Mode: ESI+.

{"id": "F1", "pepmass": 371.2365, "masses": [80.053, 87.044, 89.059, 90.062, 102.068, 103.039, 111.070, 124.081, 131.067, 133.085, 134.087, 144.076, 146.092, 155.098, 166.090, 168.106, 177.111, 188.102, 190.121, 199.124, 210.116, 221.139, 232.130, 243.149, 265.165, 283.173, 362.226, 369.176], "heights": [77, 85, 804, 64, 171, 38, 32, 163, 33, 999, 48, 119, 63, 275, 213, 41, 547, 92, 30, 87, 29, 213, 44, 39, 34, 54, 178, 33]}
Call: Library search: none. No formula scored well. Low-mass fragments fit 89.059 C4H9O2+, 87.044 C4H7O2+. It comes off at 3.3 min.

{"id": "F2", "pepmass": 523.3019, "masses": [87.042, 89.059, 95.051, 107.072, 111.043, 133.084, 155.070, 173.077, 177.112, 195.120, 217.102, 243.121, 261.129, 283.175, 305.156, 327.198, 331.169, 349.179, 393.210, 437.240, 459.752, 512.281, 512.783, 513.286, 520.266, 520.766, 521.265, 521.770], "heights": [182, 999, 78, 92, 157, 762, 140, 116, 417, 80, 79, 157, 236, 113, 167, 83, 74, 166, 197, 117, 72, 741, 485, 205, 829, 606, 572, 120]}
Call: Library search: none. No formula scored well. Low-mass fragments fit 89.059 C4H9O2+, 87.042 C4H7O2+. It comes off at 3.3 min.

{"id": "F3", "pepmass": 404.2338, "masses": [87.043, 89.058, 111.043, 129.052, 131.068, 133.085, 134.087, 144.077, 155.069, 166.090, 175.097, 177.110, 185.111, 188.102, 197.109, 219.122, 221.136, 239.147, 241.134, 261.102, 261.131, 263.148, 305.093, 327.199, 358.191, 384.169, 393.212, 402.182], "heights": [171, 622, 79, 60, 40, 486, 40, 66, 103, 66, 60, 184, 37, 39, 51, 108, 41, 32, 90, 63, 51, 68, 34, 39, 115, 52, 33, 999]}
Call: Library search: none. No formula scored well. Precursor loses C2H6O to 358.191. Low-mass fragments fit 89.058 C4H9O2+, 87.043 C4H7O2+. It comes off at 3.3 min.

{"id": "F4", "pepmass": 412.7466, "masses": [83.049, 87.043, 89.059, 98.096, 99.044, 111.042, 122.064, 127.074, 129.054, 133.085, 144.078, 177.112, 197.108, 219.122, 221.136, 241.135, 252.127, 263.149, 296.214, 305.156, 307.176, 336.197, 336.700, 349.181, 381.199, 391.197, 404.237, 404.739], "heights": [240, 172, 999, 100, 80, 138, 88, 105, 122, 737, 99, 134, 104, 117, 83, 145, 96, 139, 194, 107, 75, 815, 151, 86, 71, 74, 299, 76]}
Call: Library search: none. No formula scored well. Low-mass fragments fit 99.044 C5H7O2+, 98.096 C6H12N+, 89.059 C4H9O2+, 87.043 C4H7O2+. It comes off at 3.3 min.

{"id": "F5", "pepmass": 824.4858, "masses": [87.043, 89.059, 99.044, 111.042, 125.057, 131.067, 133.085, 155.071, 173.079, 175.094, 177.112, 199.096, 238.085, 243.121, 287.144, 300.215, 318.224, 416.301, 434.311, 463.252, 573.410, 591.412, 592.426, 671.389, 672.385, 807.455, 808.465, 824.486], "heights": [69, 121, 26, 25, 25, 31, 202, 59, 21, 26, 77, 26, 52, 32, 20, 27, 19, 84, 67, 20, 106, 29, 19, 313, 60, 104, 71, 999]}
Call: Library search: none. No formula scored well. Precursor loses NH3 to 807.455. Low-mass fragments fit 89.059 C4H9O2+, 87.043 C4H7O2+. It comes off at 3.3 min.

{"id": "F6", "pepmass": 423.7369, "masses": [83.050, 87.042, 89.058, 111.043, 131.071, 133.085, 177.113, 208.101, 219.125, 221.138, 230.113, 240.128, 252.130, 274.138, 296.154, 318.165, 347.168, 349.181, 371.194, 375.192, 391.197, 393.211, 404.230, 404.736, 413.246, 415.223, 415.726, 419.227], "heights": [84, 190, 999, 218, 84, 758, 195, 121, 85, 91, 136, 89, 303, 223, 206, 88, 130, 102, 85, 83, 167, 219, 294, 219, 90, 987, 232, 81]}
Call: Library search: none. No formula scored well. Low-mass fragments fit 89.058 C4H9O2+, 83.050 C5H7O+. It comes off at 3.3 min.

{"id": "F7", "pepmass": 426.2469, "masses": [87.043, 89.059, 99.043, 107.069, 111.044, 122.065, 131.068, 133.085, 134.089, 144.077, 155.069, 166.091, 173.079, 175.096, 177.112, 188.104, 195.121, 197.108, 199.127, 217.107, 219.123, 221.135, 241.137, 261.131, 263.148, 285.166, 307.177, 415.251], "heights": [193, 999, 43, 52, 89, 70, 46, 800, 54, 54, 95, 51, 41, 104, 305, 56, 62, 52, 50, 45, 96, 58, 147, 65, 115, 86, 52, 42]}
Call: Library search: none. No formula scored well. Low-mass fragments fit 107.069 C4H11O3+, 89.059 C4H9O2+, 87.043 C4H7O2+. It comes off at 3.4 min.

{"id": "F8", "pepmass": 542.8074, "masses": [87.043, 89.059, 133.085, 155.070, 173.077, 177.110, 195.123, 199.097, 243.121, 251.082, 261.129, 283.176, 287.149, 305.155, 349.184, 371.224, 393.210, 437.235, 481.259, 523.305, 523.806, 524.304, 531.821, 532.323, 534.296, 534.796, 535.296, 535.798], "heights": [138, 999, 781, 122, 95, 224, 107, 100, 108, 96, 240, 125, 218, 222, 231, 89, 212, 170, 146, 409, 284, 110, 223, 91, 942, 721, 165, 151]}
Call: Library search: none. No formula scored well. Low-mass fragments fit 89.059 C4H9O2+, 87.043 C4H7O2+. It comes off at 3.4 min.

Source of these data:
Species: Homo sapiens
Instrument: maXis
Study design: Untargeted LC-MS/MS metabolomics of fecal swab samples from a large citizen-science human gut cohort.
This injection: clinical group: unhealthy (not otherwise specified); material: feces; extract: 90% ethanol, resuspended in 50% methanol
Project: AmericanGut3K dataset
